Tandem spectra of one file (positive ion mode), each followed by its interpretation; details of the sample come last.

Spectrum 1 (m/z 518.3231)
104.1071 [13] "C5H14NO+"
125.0003 [8] "C2H6O4P+"
146.9825 [11]
184.0737 [100] "C5H15NO4P+"
185.0764 [6]
258.1089 [4] "C8H21NO6P+"
311.2580 [11] "C19H35O3+"
457.2298 [6]
479.2157 [6]
500.3134 [5] "C26H47NO6P+ loss of H2O"
518.3244 [17] "C26H49NO7P+ (precursor)"
Assignment: Probably LPC 18:3, C26H48NO7P, as [M+H]+. (p = 0.75). tR 6.5 min.

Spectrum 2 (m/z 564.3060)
79.0550 [5] "C6H7+"
86.0958 [7] "C5H12N+"
105.0649 [6]
121.0990 [5]
131.0813 [6]
146.9812 [100] "C2H5NaO4P+"
164.9948 [6]
173.1328 [6] "C13H17+"
359.2604 [28]
360.2548 [9] "C22H34NO3+"
381.2408 [22]
382.2418 [6]
505.2322 [59] "C25H39NaO7P+ loss of C3H9N"
506.2360 [24]
507.2364 [5]
564.3034 [34] "C28H48NNaO7P+ (precursor)"
Assignment: Probably LPC 20:5, C28H48NO7P, as [M+Na]+. (p = 0.83). tR 6.5 min.

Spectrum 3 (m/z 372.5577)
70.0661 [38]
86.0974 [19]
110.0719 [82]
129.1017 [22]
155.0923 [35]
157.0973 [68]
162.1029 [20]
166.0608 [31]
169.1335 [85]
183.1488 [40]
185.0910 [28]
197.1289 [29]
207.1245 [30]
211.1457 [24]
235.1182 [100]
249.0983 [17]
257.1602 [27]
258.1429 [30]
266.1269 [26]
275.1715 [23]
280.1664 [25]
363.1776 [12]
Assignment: Fragments with one fitting formula: 155.0923 C6H11N4O+, 86.0974 C5H12N+, 70.0661 C4H8N+. Formula: undetermined. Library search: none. tR 3.5 min.

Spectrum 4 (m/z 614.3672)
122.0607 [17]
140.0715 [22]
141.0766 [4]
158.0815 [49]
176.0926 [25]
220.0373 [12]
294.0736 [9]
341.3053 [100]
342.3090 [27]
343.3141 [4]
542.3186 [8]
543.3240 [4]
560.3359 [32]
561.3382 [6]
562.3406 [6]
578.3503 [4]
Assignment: Neutral losses: 3 H2O to 560.3359. Fragments with one fitting formula: 158.0815 C7H12NO3+, 140.0715 C7H10NO2+, 122.0607 C7H8NO+. Formula: undetermined. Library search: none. tR 7.5 min.

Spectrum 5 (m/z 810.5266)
146.9835 [9] "C4H4O4P+"
184.0742 [100]
185.0748 [6]
627.4660 [19]
628.4677 [7]
751.4535 [14] "C39H69NaO10P+ loss of C3H9N"
753.4696 [5] "C39H71NaO10P+ loss of C3H7N"
810.5320 [12] "C42H78NNaO10P+ (precursor)"
Assignment: Ion formula probably C42H78NNaO10P+. Likely class: Glycerophospholipids. Another ion of the same compound would help confirm this. (p = 0.90). tR 9.4 min.

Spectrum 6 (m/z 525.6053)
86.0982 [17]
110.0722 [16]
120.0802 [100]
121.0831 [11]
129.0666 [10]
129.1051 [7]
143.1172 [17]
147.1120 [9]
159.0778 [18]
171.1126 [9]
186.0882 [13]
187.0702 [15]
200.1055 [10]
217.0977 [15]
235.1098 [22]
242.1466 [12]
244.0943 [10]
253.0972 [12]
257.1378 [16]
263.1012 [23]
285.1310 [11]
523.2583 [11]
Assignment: Fragments with one fitting formula: 147.1120 C6H15N2O2+, 120.0802 C8H10N+. Formula: undetermined. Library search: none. tR 3.9 min.

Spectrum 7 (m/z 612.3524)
158.0791 [10]
176.0928 [5] "C7H14NO4+"
220.0406 [13]
339.2891 [100] "C21H39O3+"
340.2922 [24]
Assignment: Ion formula probably C28H55NO11P+. (p = 0.50). tR 7.0 min.

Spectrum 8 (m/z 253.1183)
103.0561 [12]
105.0700 [31] "C8H9+"
110.0709 [7]
120.0809 [100] "C8H10N+"
121.0839 [9]
131.0472 [5]
132.0806 [5] "C9H10N+"
144.0803 [6] "C10H10N+"
166.0867 [9] "C9H12NO2+ loss of C3H5NO2"
236.1291 [12]
Assignment: Tentatively Ser-phe, NC(CO)C(=O)NC(Cc1ccccc1)C(=O)O or a related isomer (C12H16N2O4, [M+H]+). (p = 0.65). tR 0.8 min.
Candidates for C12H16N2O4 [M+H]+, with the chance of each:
  Ser-phe, NC(CO)C(=O)NC(Cc1ccccc1)C(=O)O, p=0.65
  something else, p=0.35

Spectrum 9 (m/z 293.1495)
115.0541 [5] "C9H7+"
144.0814 [100] "C10H10N+"
145.0842 [8]
156.0816 [11] "C11H10N+"
184.1011 [6]
185.1094 [13]
Assignment: Ion formula probably C15H21N2O4+. (p = 0.66). tR 1.0 min.
Candidates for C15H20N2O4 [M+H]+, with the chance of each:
  NCCc1cn(C2OC(CO)C(O)C2O)c2ccccc12 (in silico), p=0.15
  something else, p=0.85

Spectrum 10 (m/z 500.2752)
91.0555 [4]
93.0708 [5] "C7H9+"
95.0852 [4] "C7H11+"
119.0857 [7] "C9H11+"
120.9657 [6]
121.1011 [5] "C9H13+"
129.0551 [5] "C6H9O3+"
131.0857 [5] "C10H11+"
133.1019 [9] "C10H13+"
145.1012 [5] "C11H13+"
147.1164 [5] "C11H15+"
164.0091 [5] "C2H8NNaO4P+"
175.1474 [4] "C13H19+"
203.1791 [13] "C15H23+"
269.2255 [6]
330.2802 [6] "C22H36NO+"
337.2733 [14]
338.2769 [5]
361.2740 [100]
362.2773 [10]
457.2333 [6] "C21H39NaO7P+ loss of C2H5N"
Assignment: Probably LPE 18:2, C23H44NO7P, as [M+Na]+. A better scan would help confirm this. (p = 0.80). tR 6.7 min.

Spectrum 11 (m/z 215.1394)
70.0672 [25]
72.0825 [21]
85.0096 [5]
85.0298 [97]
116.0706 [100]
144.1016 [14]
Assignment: C10H19N2O3+; most likely C10H18N2O3 as [M+H]+. No structure assigned. tR 0.4 min.

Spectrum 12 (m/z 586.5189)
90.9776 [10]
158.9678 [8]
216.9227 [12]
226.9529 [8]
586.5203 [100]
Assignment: Composition C36H69NNaO3+; not identified further. Another ion of the same compound would help confirm this. tR 11.4 min.

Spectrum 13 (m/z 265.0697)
85.0285 [4] "C4H5O2+"
90.0557 [20] "C3H8NO2+"
104.1085 [11]
118.0854 [8]
132.0769 [100] "C4H10N3O2+"
133.0793 [7]
146.0895 [5]
146.1175 [10]
152.0217 [4] "C4H7KN3O+"
Assignment: [M+K]+ of C9H14N4O3; best candidate, uncertain: Carnosine, NCCC(=O)NC(Cc1cnc[nH]1)C(=O)O. Another ion of the same compound would help confirm this. (p = 0.63). tR 0.2 min.

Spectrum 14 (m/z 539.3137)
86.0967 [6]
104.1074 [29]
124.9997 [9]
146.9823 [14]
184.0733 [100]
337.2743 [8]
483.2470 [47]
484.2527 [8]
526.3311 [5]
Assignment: Fragments with one fitting formula: 104.1074 C5H14NO+, 86.0967 C5H12N+. Formula: undetermined. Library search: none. tR 6.8 min.

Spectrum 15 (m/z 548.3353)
104.1072 [13] "C5H14NO+"
125.0001 [5] "C2H6O4P+"
184.0733 [100] "C5H15NO4P+"
185.0768 [7]
546.3550 [16]
Assignment: Ion formula probably C27H51NO8P+. tR 7.0 min.

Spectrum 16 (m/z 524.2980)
81.0704 [5] "C6H9+"
104.1061 [5] "C5H14NO+"
107.0862 [6] "C8H11+"
109.1023 [5] "C8H13+"
120.9654 [23]
121.1024 [6]
135.1158 [8]
164.0076 [24]
173.0205 [7] "C3H10O6P+"
184.0724 [44] "C5H15NO4P+"
185.0739 [11]
195.0025 [6]
265.2554 [8]
339.2903 [100] "C21H39O3+"
340.2923 [26]
363.2888 [63] "C23H39O3+"
364.2941 [13]
385.2746 [13]
387.2909 [14]
483.2486 [36]
484.2576 [7]
499.2129 [6]
Assignment: Probably LPS 18:1, C24H46NO9P, as [M+H]+. (p = 0.76). tR 6.9 min.

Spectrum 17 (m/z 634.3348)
158.0810 [9] "C7H12NO3+"
176.0933 [4]
203.1789 [11] "C15H23+"
220.0360 [16] "C7H11NO5P+"
361.2745 [100] "C23H37O3+"
362.2762 [25]
Assignment: Ion formula probably C30H53NO11P+. (p = 0.54). tR 6.6 min.

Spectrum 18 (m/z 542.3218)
86.0972 [6] "C5H12N+"
146.9818 [100] "C2H5NaO4P+"
184.0728 [46]
240.0995 [5]
337.2739 [77] "C21H37O3+"
338.2775 [21]
359.2558 [8] "C21H36NaO3+"
483.2484 [76] "C23H41NaO7P+ loss of C3H9N"
484.2517 [20]
542.3229 [30] "C26H50NNaO7P+ (precursor)"
Assignment: C26H50NNaO7P+; most likely C26H50NO7P as [M+Na]+. No structure assigned. Likely class: Glycerophospholipids. (p = 0.99). tR 6.7 min.

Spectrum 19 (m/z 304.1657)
72.0814 [7] "C4H10N+"
132.0807 [5] "C9H10N+"
144.0802 [10] "C10H10N+"
146.0596 [45] "C9H8NO+"
159.0930 [12]
170.0587 [5]
188.0708 [100] "C11H10NO2+"
189.0739 [9]
205.0980 [10] "C11H13N2O2+ loss of C5H9NO"
Assignment: Tentatively Val-trp, CC(C)C(N)C(=O)NC(Cc1c[nH]c2ccccc12)C(=O)O or a related isomer (C16H21N3O3, [M+H]+). Likely class: Carboxylic acids and derivatives. (p = 0.63). tR 2.9 min.
Candidates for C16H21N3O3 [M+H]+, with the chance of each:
  Val-trp, CC(C)C(N)C(=O)NC(Cc1c[nH]c2ccccc12)C(=O)O, p=0.63
  2-(2-aminopentanoylamino)-3-(1H-indol-3-yl)propanoic acid, CCCC(N)C(=O)NC(Cc1c[nH]c2ccccc12)C(=O)O, p=0.07
  tryptophylvaline, CC(C)C(NC(=O)C(N)Cc1c[nH]c2ccccc12)C(=O)O, p=0.04
  something else, p=0.26

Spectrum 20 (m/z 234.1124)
91.0562 [14]
93.0696 [9] "C7H9+"
103.0532 [27]
105.0460 [5]
121.0647 [100] "C8H9O+"
122.0678 [10]
Assignment: Ion formula probably C13H16NO3+. This spectrum alone may not be enough to confirm it. (p = 0.57). tR 2.8 min.

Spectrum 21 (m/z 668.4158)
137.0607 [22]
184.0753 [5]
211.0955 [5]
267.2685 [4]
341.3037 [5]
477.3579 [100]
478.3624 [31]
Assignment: Fragments with one fitting formula: 137.0607 C8H9O2+. Formula candidates: C39H58NO8+ 0.35. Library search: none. tR 7.9 min.

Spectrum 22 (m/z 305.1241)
80.0506 [13]
108.0447 [6] "C6H6NO+"
110.0713 [49] "C5H8N3+"
122.0601 [100] "C7H8NO+"
123.0635 [7]
150.0540 [10] "C6H6N4O+•"
156.0770 [24] "C6H10N3O2+"
160.0877 [12] "C9H10N3+"
172.0871 [19] "C10H10N3+"
214.0963 [12] "C9H14N2O4+•"
231.1251 [29] "C12H15N4O+ loss of C2H2O3"
259.1190 [7] "C13H15N4O2+ loss of CH2O2"
Assignment: C14H17N4O4+; most likely C14H16N4O4 as [M+H]+. No structure assigned. Likely class: Carboxylic acids and derivatives. (p = 0.83). tR 0.7 min.
Candidates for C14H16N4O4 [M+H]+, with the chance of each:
  O=Cc1cccn1CCC(=O)NC(Cc1cnc[nH]1)C(=O)O (in silico), p=0.14
  CC(=O)c1cccn1CC(=O)NC(Cc1cnc[nH]1)C(=O)O (in silico), p=0.03
  something else, p=0.83

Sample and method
Source given for the study: food metagenome
Acquired on: maXis
Strain: organic, Sun Fed Ranch
Method: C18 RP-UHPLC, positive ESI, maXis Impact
Extract: ethanol-water (19:1)
Material: ground meat
Data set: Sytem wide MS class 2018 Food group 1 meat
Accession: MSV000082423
